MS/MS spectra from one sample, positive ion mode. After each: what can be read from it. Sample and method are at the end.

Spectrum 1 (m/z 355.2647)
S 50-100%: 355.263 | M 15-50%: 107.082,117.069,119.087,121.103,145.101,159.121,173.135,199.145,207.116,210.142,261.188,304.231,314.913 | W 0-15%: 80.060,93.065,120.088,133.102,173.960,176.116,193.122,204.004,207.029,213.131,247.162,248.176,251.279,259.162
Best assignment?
The ion is C24H35O2+. This scan alone may not settle the call. Some main peaks are unassigned, so the spectrum may be mixed. Eluted at 5.7 min.

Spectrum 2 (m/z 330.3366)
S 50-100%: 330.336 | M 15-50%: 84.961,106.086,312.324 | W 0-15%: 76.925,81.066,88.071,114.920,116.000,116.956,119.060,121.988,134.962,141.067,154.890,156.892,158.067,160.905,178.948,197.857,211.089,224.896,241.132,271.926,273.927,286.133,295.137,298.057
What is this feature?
Best ion formula, uncertain: C20H44NO2+. Eluted at 5.8 min.

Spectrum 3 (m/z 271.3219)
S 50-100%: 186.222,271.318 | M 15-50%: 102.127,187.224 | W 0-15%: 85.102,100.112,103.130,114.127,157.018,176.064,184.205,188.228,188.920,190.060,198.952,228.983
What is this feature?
No confident formula. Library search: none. Eluted at 5.5 min.

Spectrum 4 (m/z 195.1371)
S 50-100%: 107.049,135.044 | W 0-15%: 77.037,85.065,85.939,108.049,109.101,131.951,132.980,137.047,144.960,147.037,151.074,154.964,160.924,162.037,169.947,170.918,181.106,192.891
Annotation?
Fragments with one fitting formula: 109.101 C8H13+, 85.065 C5H9O+. No confident formula. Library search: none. Eluted at 5.2 min.

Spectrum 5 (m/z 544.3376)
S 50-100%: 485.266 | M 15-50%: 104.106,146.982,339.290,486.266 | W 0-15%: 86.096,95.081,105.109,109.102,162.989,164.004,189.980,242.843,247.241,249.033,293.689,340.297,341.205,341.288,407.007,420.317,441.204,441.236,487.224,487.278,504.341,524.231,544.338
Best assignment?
Likely formula C26H52NO7P ([M+Na]+, ion C26H52NNaO7P+). Likely class: Glycerophospholipids. Eluted at 6.3 min.
Assigned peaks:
  m/z 86.096 C5H12N+
  m/z 104.106 C5H14NO+
  m/z 146.982 C2H5NaO4P+
  m/z 339.290 C21H39O3+
  m/z 441.236 C21H39NaO6P+
  m/z 485.266 C23H43NaO7P+ (loss of C3H9N)
  m/z 487.278 C23H45NaO7P+ (loss of C3H7N)
  m/z 544.338 precursor

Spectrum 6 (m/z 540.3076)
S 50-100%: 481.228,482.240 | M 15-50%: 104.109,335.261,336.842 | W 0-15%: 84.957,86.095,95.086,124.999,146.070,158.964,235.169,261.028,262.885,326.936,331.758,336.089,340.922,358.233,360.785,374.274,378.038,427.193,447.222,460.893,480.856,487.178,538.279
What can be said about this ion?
Best ion formula, uncertain: C26H48NNaO7P+. Eluted at 5.7 min.

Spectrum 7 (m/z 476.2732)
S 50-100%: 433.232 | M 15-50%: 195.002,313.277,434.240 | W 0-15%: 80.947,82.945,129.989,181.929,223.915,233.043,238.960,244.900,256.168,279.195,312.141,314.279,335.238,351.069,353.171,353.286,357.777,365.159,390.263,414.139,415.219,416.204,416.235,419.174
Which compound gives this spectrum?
A weak lead: LPE 16:0, C21H44NO7P, [M+Na]+. Eluted at 6.2 min.
Assigned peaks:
  m/z 195.002 C3H9NaO6P+
  m/z 433.232 C19H39NaO7P+ (loss of C2H5N)

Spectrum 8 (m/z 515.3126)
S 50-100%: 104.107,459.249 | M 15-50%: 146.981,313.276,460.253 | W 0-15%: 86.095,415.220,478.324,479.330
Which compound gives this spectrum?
Neutral losses: C4H8 to 459.249. Fragments with one fitting formula: 104.107 C5H14NO+. No confident formula. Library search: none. Eluted at 6.2 min.

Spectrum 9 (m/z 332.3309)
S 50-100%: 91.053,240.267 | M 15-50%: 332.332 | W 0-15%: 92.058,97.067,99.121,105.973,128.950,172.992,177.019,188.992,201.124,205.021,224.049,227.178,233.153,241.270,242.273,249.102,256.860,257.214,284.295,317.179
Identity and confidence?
Tentatively Benzyl-dimethyl-tetradecylammonium, CCCCCCCCCCCCCC[N+](C)(C)Cc1ccccc1 or a related isomer (C23H42N, [M]+). Likely class: Benzene and substituted derivatives. This scan alone may not settle the call. Eluted at 6.2 min.
Assigned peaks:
  m/z 91.053 C7H7+
  m/z 332.332 precursor
Possible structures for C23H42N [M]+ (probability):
  Benzyl-dimethyl-tetradecylammonium, CCCCCCCCCCCCCC[N+](C)(C)Cc1ccccc1 0.52
  benzyl-dodecyl-methyl-propylazanium, CCCCCCCCCCCC[N+](C)(CCC)Cc1ccccc1 0.08
  not listed 0.40

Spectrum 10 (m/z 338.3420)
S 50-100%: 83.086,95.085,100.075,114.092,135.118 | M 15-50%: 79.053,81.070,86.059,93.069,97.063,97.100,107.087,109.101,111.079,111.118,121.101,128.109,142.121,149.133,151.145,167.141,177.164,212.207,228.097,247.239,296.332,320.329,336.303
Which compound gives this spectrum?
Likely formula C22H43NO ([M+H]+, ion C22H44NO+). Likely class: Fatty Acyls. Eluted at 6.3 min.
Assigned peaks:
  m/z 79.053 C6H7+
  m/z 81.070 C6H9+
  m/z 83.086 C6H11+
  m/z 93.069 C7H9+
  m/z 95.085 C7H11+
  m/z 97.100 C7H13+
  m/z 100.075 C5H10NO+
  m/z 109.101 C8H13+
  m/z 121.101 C9H13+
  m/z 142.121 C8H16NO+
  m/z 149.133 C11H17+
  m/z 177.164 C13H21+
  m/z 296.332 C20H42N+ (loss of C2H2O)
  m/z 320.329 C22H42N+ (loss of H2O)

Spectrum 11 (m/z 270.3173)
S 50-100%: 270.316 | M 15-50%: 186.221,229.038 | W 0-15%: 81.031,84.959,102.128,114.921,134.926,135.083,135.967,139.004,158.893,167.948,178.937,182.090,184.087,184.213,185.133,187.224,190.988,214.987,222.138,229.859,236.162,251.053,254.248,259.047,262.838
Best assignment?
Best ion formula, uncertain: C18H40N+. This scan alone may not settle the call. Eluted at 6.1 min.

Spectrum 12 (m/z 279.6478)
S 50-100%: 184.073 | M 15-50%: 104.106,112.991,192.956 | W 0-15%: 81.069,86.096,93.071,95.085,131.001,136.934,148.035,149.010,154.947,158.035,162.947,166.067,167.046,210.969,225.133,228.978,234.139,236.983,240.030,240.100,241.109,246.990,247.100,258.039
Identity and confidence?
No confident formula. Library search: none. Eluted at 6.0 min.

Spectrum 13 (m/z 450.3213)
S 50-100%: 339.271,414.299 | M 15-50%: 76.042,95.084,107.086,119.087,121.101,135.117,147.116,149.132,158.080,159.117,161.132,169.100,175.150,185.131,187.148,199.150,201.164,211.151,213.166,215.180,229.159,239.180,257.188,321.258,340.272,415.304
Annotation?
[M+H]+ of C26H43NO5, probably Glycoursodeoxycholic acid, CC(CCC(=O)NCC(=O)O)C1CCC2C3C(O)CC4CC(O)CCC4(C)C3CCC12C. Likely class: Steroids and steroid derivatives. Eluted at 5.1 min.
Assigned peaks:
  m/z 107.086 C8H11+
  m/z 121.101 C9H13+
  m/z 135.117 C10H15+
  m/z 147.116 C11H15+
  m/z 149.132 C11H17+
  m/z 158.080 C7H12NO3+
  m/z 159.117 C12H15+
  m/z 161.132 C12H17+
  m/z 169.100 C13H13+
  m/z 185.131 C14H17+
  m/z 187.148 C14H19+
  m/z 201.164 C15H21+
  m/z 215.180 C16H23+
  m/z 229.159 C16H21O+
  m/z 239.180 C18H23+
  m/z 257.188 C18H25O+
  m/z 321.258 C24H33+
  m/z 414.299 C26H40NO3+ (loss of 2 H2O)
Possible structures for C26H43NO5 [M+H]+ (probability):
  Glycoursodeoxycholic acid, CC(CCC(=O)NCC(=O)O)C1CCC2C3C(O)CC4CC(O)CCC4(C)C3CCC12C 0.80
  glycodeoxycholic acid, CC(CCC(=O)NCC(=O)O)C1CCC2C3CCC4CC(O)CCC4(C)C3CC(O)C12C 0.03
  not listed 0.17

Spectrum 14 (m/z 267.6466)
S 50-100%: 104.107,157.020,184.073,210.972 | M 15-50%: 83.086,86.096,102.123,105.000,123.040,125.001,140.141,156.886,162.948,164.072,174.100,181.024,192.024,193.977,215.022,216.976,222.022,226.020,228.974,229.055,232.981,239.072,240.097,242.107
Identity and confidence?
No confident formula. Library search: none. Eluted at 6.1 min.

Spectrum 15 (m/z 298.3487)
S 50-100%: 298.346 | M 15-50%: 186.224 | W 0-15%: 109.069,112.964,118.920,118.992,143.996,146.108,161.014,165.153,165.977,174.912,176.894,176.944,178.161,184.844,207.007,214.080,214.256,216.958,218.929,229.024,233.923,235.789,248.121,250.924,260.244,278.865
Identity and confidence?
Best ion formula, uncertain: C20H44N+. This scan alone may not settle the call. Some main peaks are unassigned, so the spectrum may be mixed. Eluted at 5.8 min.

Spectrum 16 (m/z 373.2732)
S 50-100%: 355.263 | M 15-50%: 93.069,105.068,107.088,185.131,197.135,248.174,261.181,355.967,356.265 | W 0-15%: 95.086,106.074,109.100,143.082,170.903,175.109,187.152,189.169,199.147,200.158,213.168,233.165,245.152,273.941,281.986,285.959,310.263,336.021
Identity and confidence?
The ion is C24H37O3+. Some main peaks are unassigned, so the spectrum may be mixed. Eluted at 5.6 min.

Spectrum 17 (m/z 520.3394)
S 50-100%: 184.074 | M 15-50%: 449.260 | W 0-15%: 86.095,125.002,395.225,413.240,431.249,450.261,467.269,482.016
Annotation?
The ion is C26H51NO7P+. This scan alone may not settle the call. Eluted at 5.9 min.

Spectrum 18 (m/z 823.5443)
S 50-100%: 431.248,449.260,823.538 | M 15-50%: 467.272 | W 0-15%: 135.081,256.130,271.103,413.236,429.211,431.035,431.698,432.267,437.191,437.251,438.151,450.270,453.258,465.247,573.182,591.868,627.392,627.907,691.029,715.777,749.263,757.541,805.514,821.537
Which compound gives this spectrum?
Fragments with one fitting formula: 135.081 C9H11O+. No confident formula. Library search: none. Eluted at 6.0 min.

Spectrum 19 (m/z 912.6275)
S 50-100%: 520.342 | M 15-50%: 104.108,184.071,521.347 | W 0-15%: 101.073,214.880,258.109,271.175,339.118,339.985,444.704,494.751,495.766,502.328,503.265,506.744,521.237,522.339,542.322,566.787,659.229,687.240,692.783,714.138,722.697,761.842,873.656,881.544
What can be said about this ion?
Best ion formula, uncertain: C50H91NO11P+. This scan alone may not settle the call. Eluted at 6.1 min.

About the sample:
MS platform: maXis
Method: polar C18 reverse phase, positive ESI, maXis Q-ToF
Extract: methanol
Run type: medium control
Time: 72 h anaerobic incubation
Title: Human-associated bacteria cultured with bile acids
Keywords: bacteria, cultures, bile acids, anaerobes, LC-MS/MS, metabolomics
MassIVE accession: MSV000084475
